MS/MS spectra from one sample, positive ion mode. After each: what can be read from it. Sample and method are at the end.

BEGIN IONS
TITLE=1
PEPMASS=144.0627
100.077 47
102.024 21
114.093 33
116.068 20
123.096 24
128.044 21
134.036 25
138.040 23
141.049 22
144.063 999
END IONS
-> Tentative composition C4H11NNaO3+. This ion alone may not settle the call. Retention time: 13 s.

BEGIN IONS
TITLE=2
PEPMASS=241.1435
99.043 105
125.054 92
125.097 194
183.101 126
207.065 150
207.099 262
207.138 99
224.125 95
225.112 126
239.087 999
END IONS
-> Tentative composition C13H21O4+. The call may need more than this one scan. Much of the strong signal is not assigned to this ion. Retention time: 164 s.

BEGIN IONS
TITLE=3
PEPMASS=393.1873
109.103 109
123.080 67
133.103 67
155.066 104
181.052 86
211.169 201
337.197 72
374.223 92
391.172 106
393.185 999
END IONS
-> Tentative composition C19H30NaO7+. This ion alone may not settle the call. Retention time: 183 s.

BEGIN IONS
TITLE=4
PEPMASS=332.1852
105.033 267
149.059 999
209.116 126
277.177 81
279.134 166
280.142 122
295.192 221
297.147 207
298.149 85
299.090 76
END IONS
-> Tentative composition C19H26NO4+. Confidence 0.84. Retention time: 226 s.
Peaks:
105.033 C7H5O+
149.059 C9H9O2+
209.116 C12H17O3+
277.177 C17H25O3+ loss of C2HNO
279.134 C19H19O2+ loss of 2 H2O + NH3
297.147 C19H21O3+ loss of H2O + NH3

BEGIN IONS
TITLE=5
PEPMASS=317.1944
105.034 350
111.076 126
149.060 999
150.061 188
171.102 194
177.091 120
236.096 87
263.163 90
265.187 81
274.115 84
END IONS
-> C16H29O6+; most likely C16H28O6 as [M+H]+. No structure assigned. A better scan would help confirm this. Confidence 0.77. Retention time: 264 s.
Peaks:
105.034 C7H5O+
149.060 C9H9O2+
171.102 C9H15O3+
263.163 C16H23O3+ loss of 3 H2O
Chance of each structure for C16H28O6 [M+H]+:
10% O=C(O)CCCCCCCCCOC(=O)CCCCC(=O)O (in silico)
3% CCCCCCCC(CC(=O)O)OC(=O)CCCCC(=O)O (in silico)
3% 2-hydroxy-2-(5-hydroxynonan-5-yl)-1,3-dioxonane-4,9-dione, CCCCC(O)(CCCC)C1(O)OC(=O)CCCCC(=O)O1
84% other

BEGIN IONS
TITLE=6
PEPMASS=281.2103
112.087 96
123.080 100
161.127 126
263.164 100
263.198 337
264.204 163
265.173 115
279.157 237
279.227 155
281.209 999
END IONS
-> Tentative composition C17H29O3+. Retention time: 315 s.

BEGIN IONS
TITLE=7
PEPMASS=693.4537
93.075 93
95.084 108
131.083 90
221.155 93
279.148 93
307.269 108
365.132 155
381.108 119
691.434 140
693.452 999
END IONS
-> Tentative composition C34H70KO11+. This ion alone may not settle the call. Retention time: 436 s.

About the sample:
Organism or sample type: Homo sapiens
Acquired on: maXis
Study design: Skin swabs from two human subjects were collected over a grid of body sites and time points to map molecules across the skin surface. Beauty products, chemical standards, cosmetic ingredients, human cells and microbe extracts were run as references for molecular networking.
Sample: material: skin swab
Data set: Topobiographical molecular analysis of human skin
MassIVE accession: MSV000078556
